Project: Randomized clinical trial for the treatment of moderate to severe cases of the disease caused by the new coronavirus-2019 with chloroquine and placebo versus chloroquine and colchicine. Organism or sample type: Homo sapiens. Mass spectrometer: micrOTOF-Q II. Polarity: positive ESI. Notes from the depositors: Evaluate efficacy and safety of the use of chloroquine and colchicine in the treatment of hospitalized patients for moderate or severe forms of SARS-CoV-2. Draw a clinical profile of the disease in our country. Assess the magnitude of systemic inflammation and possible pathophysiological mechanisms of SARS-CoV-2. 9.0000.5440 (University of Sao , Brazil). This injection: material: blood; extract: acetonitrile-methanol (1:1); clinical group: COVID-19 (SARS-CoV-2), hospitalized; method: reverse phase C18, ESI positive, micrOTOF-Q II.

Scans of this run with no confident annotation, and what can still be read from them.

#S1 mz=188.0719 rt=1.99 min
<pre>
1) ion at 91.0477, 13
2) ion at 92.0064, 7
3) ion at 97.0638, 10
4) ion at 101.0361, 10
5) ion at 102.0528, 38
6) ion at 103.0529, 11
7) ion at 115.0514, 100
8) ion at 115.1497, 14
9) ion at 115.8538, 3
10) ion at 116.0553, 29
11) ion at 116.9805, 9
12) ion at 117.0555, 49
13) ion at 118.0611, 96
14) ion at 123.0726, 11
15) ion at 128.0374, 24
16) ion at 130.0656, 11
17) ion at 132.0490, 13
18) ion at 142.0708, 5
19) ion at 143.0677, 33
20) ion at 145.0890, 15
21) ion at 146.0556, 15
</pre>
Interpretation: Ion formula probably C11H10NO2+. This scan alone may not settle the call. Some main peaks are unassigned, so the spectrum may be mixed.

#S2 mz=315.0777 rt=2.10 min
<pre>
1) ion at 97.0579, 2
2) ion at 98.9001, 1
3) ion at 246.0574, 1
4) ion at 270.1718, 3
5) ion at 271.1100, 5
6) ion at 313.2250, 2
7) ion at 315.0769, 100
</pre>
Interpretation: Composition C10H16N2NaO8+; not identified further. This ion alone may not settle the call.

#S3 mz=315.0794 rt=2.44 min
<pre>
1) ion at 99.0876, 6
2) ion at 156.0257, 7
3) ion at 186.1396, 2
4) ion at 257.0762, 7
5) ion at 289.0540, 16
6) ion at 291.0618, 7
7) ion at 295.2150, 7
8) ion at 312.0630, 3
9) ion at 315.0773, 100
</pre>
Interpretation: Ion formula probably C10H16N2NaO8+.

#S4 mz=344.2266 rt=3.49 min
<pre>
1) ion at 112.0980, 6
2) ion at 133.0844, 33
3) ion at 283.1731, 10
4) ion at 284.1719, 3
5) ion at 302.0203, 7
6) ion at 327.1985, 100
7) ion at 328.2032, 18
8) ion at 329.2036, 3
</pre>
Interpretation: [M+NH4]+ of C14H30O8; probably heptaethylene glycol, OCCOCCOCCOCCOCCOCCOCCO or a near isomer. Likely class: Organooxygen compounds.
Assigned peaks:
- 327.1985 C14H31O8+ (NH3 lost)
- 283.1731 C12H27O7+ (C2H7NO lost)
- 133.0844 C6H13O3+
Chance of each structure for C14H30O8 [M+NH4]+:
- heptaethylene glycol, OCCOCCOCCOCCOCCOCCOCCO, p=0.48
- something else, p=0.52

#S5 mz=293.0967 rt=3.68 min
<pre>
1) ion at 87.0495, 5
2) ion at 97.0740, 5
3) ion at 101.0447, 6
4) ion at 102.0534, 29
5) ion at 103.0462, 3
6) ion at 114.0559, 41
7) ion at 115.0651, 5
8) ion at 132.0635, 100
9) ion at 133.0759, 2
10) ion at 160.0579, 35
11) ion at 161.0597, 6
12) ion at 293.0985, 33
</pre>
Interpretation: [M+H]+ of C10H16N2O8; best candidate, uncertain: EDTA, O=C(O)CN(CCN(CC(=O)O)CC(=O)O)CC(=O)O.
Assigned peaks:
- 293.0985 precursor
- 132.0635 C5H10NO3+
- 114.0559 C5H8NO2+
- 102.0534 C4H8NO2+
Chance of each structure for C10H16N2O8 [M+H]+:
- EDTA, O=C(O)CN(CCN(CC(=O)O)CC(=O)O)CC(=O)O, p=0.59
- something else, p=0.41

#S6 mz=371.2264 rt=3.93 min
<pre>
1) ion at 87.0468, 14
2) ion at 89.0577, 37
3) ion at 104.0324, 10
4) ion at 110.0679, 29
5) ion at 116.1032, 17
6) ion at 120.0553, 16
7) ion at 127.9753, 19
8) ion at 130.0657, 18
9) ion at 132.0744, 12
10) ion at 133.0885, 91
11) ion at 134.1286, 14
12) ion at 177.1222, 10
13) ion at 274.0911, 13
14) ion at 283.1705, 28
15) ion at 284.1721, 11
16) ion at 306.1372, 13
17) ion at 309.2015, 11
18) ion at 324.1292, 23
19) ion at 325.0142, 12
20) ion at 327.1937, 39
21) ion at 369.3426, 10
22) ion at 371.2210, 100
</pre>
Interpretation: Fragments with one fitting formula: 134.1286 C5H16N3O+, 104.0324 C3H6NO3+, 89.0577 C4H9O2+. Possible markers: 89.0577 (polyethylene glycol unit). No formula scored well. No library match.

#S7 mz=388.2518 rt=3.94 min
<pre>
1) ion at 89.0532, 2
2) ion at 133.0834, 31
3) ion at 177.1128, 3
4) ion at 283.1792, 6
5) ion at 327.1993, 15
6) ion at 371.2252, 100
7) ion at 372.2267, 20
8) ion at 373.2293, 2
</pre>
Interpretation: Likely Octaethylene glycol, OCCOCCOCCOCCOCCOCCOCCOCCO (C16H34O9, [M+NH4]+).
Assigned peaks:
- 371.2252 C16H35O9+ (NH3 lost)
- 327.1993 C14H31O8+ (C2H7NO lost)
Chance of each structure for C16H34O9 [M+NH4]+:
- Octaethylene glycol, OCCOCCOCCOCCOCCOCCOCCOCCO, p=0.88
- something else, p=0.12

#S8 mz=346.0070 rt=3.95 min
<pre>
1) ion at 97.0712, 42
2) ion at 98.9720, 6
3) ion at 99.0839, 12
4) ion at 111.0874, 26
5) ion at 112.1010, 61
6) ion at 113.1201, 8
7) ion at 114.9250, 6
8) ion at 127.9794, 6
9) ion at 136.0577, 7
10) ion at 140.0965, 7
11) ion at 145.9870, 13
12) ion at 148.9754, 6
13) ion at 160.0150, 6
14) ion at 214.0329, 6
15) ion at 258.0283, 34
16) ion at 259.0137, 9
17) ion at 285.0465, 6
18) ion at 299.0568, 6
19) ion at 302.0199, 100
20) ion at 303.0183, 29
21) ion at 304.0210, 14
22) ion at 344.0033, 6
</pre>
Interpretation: Precursor loses CO2 to 302.0199. No formula scored well. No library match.

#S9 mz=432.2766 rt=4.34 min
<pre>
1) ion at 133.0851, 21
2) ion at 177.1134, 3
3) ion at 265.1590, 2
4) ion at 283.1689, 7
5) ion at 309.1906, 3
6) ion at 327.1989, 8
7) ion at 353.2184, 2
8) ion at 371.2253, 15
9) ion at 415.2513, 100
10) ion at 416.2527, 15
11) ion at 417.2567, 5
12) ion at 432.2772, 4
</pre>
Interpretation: Likely Nonaethylene glycol, OCCOCCOCCOCCOCCOCCOCCOCCOCCO (C18H38O10, [M+NH4]+).
Assigned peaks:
- 432.2772 precursor
- 415.2513 C18H39O10+ (NH3 lost)
- 371.2253 C16H35O9+ (C2H7NO lost)
- 327.1989 C14H31O8+
- 133.0851 C6H13O3+
Chance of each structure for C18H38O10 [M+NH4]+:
- Nonaethylene glycol, OCCOCCOCCOCCOCCOCCOCCOCCOCCO, p=0.85
- something else, p=0.15

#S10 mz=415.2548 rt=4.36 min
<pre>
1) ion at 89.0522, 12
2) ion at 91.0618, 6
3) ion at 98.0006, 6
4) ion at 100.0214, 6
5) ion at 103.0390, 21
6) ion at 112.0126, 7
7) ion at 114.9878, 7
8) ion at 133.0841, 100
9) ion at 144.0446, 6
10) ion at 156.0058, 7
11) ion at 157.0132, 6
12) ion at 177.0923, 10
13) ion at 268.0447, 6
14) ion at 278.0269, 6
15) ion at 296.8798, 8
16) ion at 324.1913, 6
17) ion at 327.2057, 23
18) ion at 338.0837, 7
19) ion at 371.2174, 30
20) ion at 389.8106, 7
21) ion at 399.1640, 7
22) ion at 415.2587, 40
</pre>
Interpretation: [M+H]+ of C18H38O10; best candidate, uncertain: Nonaethylene glycol, OCCOCCOCCOCCOCCOCCOCCOCCOCCO. This scan alone may not settle the call.
Assigned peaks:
- 157.0132 C6H5O5+
- 133.0841 C6H13O3+
- 103.0390 C4H7O3+
Chance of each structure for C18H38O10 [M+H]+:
- Nonaethylene glycol, OCCOCCOCCOCCOCCOCCOCCOCCOCCO, p=0.56
- something else, p=0.44

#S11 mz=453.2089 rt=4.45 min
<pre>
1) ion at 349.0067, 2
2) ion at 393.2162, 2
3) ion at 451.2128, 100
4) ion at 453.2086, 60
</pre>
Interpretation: Ion formula probably C18H38KO10+. This ion alone may not settle the call. Some main peaks are unassigned, so the spectrum may be mixed.

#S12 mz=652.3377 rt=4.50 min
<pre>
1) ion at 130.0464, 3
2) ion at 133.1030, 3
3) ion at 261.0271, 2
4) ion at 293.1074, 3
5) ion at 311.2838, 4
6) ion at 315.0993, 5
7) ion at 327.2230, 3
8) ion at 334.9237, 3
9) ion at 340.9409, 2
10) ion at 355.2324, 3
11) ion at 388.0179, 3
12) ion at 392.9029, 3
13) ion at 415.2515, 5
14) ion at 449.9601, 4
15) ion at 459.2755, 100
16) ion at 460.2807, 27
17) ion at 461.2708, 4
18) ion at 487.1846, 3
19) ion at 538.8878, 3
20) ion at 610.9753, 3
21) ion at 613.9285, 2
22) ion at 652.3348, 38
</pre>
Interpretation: Ion formula probably C26H54NO17+. This scan alone may not settle the call.
Assigned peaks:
- 652.3348 precursor
- 461.2708 C23H41O9+
- 459.2755 C20H43O11+
- 415.2515 C18H39O10+
- 315.0993 C21H15O3+
Chance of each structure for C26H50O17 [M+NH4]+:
- O=C(O)C1OC(OCCOCCOCCOCCOCCOCCOCCOCCOCCOCCO)C(O)C(O)C1O (in silico), p=0.13
- something else, p=0.87

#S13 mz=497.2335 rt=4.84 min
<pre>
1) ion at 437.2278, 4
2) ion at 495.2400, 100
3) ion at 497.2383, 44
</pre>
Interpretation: Ion formula probably C20H42KO11+. This ion alone may not settle the call. Some main peaks are unassigned, so the spectrum may be mixed.

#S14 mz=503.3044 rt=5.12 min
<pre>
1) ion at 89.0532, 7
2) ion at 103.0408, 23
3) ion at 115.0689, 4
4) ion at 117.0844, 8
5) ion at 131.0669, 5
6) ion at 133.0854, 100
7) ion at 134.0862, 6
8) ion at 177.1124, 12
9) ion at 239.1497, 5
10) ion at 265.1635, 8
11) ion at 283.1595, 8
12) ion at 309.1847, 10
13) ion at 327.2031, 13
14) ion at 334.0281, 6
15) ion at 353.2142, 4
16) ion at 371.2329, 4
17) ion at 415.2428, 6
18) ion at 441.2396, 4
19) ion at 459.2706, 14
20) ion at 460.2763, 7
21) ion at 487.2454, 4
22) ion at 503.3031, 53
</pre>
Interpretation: Likely undecaethylene glycol, OCCOCCOCCOCCOCCOCCOCCOCCOCCOCCOCCO (C22H46O12, [M+H]+). Likely class: Organooxygen compounds.
Assigned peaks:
- 503.3031 precursor
- 327.2031 C14H31O8+
- 265.1635 C12H25O6+
- 239.1497 C10H23O6+
- 177.1124 C8H17O4+
- 133.0854 C6H13O3+
Chance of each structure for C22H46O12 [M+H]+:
- undecaethylene glycol, OCCOCCOCCOCCOCCOCCOCCOCCOCCOCCOCCO, p=0.85
- something else, p=0.15

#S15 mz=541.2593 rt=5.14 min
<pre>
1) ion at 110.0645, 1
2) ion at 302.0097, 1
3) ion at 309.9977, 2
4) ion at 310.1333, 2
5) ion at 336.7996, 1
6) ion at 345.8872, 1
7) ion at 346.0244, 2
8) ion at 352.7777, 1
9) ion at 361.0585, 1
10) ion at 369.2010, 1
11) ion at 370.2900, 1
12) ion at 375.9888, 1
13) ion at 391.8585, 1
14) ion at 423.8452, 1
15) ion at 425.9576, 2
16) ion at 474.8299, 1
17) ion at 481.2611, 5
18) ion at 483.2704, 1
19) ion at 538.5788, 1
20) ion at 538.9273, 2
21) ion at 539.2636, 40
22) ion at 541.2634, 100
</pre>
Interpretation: Ion formula probably C22H46KO12+. This ion alone may not settle the call.

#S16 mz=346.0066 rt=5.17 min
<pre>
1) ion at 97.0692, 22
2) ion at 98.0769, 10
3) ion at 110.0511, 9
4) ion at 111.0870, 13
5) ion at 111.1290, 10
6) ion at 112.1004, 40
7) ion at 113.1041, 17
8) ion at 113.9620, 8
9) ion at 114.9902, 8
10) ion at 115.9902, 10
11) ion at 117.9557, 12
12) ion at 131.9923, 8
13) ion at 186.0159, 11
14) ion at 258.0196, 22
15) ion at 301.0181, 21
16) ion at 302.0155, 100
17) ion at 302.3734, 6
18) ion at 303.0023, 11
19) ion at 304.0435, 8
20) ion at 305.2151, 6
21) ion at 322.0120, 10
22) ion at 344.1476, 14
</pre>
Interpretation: Precursor loses HNCO to 303.0023, CO2 to 302.0155. No formula scored well. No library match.

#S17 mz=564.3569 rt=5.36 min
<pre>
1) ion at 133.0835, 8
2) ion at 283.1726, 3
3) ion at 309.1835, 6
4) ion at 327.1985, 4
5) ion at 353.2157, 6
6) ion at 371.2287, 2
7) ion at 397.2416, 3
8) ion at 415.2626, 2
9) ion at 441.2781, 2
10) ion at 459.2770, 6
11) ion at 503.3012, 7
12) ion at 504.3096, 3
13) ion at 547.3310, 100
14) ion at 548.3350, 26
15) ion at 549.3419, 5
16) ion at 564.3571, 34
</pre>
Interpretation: Likely dodecaethylene glycol, OCCOCCOCCOCCOCCOCCOCCOCCOCCOCCOCCOCCO (C24H50O13, [M+NH4]+).
Assigned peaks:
- 564.3571 precursor
- 547.3310 C24H51O13+ (NH3 lost)
- 503.3012 C22H47O12+ (C2H7NO lost)
- 459.2770 C20H43O11+
- 309.1835 C21H25O2+
Chance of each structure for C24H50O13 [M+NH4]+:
- dodecaethylene glycol, OCCOCCOCCOCCOCCOCCOCCOCCOCCOCCOCCOCCO, p=0.80
- something else, p=0.20

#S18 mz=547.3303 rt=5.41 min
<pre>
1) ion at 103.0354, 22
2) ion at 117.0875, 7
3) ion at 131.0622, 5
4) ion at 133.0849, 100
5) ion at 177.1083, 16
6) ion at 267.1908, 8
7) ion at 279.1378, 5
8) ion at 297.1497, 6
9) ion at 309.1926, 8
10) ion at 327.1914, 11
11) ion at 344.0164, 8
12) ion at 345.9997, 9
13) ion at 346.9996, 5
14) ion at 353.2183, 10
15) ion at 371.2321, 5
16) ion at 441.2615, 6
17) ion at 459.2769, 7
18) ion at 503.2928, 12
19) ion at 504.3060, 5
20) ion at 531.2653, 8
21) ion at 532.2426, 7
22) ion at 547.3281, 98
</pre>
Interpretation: Ion formula probably C24H51O13+. This ion alone may not settle the call.
Assigned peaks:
- 547.3281 precursor
- 459.2769 C20H43O11+ (C4H8O2 lost)
- 353.2183 C16H33O8+
- 309.1926 C14H29O7+
- 297.1497 C19H21O3+
- 279.1378 C19H19O2+
- 133.0849 C6H13O3+

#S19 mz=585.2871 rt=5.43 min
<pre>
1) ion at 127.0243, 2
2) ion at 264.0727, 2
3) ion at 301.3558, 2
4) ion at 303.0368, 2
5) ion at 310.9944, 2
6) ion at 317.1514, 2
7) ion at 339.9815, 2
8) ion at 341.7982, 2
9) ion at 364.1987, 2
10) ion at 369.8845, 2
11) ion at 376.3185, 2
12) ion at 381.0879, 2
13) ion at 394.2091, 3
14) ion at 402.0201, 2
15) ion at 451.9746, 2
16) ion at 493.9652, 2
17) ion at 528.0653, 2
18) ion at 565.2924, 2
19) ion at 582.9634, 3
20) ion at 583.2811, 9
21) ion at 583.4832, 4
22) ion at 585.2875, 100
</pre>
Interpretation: Ion formula probably C24H50KO13+. This ion alone may not settle the call.

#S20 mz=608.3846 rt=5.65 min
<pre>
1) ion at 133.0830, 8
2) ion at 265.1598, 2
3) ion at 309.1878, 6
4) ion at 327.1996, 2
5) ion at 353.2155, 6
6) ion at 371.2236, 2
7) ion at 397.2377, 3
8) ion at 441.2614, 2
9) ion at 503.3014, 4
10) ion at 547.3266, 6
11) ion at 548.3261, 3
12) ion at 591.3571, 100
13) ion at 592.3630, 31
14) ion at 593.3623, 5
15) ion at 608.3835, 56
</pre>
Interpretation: Likely HO-PEG13-OH, OCCOCCOCCOCCOCCOCCOCCOCCOCCOCCOCCOCCOCCO (C26H54O14, [M+NH4]+).
Assigned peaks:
- 608.3835 precursor
- 591.3571 C26H55O14+ (NH3 lost)
- 547.3266 C24H51O13+ (C2H7NO lost)
- 503.3014 C22H47O12+
- 309.1878 C14H29O7+
Chance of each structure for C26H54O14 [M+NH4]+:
- HO-PEG13-OH, OCCOCCOCCOCCOCCOCCOCCOCCOCCOCCOCCOCCOCCO, p=0.75
- something else, p=0.25

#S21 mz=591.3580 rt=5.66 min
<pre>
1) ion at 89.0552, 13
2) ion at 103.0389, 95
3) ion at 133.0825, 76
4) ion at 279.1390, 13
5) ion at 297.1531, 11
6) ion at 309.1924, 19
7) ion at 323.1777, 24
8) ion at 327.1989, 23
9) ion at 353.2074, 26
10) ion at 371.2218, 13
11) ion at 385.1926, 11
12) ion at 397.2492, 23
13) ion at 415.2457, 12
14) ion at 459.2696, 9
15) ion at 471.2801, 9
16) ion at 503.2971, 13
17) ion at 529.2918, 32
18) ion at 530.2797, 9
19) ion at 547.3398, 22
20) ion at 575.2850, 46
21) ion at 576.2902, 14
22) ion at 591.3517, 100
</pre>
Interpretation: Ion formula probably C26H55O14+. This scan alone may not settle the call.

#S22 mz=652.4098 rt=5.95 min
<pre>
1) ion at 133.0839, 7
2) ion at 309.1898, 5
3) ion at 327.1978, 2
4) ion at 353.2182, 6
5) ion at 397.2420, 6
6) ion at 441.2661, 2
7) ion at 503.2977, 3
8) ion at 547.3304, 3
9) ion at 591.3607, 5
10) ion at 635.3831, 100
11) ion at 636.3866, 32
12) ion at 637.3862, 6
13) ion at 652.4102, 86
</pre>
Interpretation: Likely HO-PEG14-OH, OCCOCCOCCOCCOCCOCCOCCOCCOCCOCCOCCOCCOCCOCCO (C28H58O15, [M+NH4]+).
Assigned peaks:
- 652.4102 precursor
- 635.3831 C28H59O15+ (NH3 lost)
- 591.3607 C26H55O14+ (C2H7NO lost)
- 309.1898 C14H29O7+
- 133.0839 C6H13O3+
Chance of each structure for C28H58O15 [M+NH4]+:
- HO-PEG14-OH, OCCOCCOCCOCCOCCOCCOCCOCCOCCOCCOCCOCCOCCOCCO, p=0.78
- something else, p=0.22
